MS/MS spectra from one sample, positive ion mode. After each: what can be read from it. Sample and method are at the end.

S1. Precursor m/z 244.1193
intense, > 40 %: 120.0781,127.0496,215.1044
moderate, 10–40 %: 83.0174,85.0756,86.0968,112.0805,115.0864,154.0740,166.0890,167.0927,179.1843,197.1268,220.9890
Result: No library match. Formula: undetermined. Small ions: 115.0864 C5H11N2O+, 85.0756 C4H9N2+. Retention 45 s.

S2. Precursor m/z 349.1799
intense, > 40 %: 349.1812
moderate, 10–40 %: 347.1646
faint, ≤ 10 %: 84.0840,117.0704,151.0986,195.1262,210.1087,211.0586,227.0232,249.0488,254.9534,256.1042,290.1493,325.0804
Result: Best ion formula, uncertain: C14H26N3O7+. The selected precursor is its M+1 isotope peak. Retention 135 s.

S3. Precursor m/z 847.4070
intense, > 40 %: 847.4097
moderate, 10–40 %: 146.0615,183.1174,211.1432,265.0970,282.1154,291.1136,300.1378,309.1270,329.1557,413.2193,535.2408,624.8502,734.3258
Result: Best ion formula, uncertain: C42H64NaO16+. This scan alone may not settle the call. Retention 273 s.

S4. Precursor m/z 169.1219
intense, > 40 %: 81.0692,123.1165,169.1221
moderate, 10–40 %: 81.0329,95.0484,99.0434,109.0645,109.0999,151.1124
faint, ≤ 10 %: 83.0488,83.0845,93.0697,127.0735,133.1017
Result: C10H17O2+; most likely C10H16O2 as [M+H]+. No structure assigned. Confidence 0.77. Retention 302 s.
Possible structures for C10H16O2 [M+H]+ (probability): Chrysanthemic acid, CC(C)=CC1C(C(=O)O)C1(C)C 10%; CC1COC(=O)C2C(C)CCC12 7%; none of these 83%
Fragment ions: 81.0329 = C5H5O+ (C5H12O lost); 81.0692 = C6H9+ (C4H8O2 lost); 83.0488 = C5H7O+ (C5H10O lost); 83.0845 = C6H11+ (C4H6O2 lost); 93.0697 = C7H9+ (C3H8O2 lost); 95.0484 = C6H7O+ (C4H10O lost); 99.0434 = C5H7O2+ (C5H10 lost); 109.0645 = C7H9O+ (C3H8O lost); 109.0999 = C8H13+ (C2H4O2 lost); 123.1165 = C9H15+ (CH2O2 lost); 169.1221 = C10H17O2+ (precursor)

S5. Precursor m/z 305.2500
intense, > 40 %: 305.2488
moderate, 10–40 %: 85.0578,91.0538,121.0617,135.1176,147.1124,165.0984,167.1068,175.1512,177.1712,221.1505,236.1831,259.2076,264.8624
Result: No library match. Formula: undetermined. Mass differences fit C2H6O to 259.2076. Small ions: 91.0538 C7H7+. Retention 433 s.

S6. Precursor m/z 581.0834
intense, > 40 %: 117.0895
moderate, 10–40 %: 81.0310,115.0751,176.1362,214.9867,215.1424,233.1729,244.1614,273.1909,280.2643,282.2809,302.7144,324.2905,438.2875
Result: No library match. Formula: undetermined. Small ions: 115.0751 C6H11O2+. Retention 539 s.

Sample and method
Sample origin: Homo sapiens
Mass spectrometer: maXis impact HD
Material: stool (fecal swab)
Method: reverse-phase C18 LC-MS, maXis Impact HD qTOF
Extract: 90% ethanol-water
Study: American Gut Phase 1 - Metabolomics
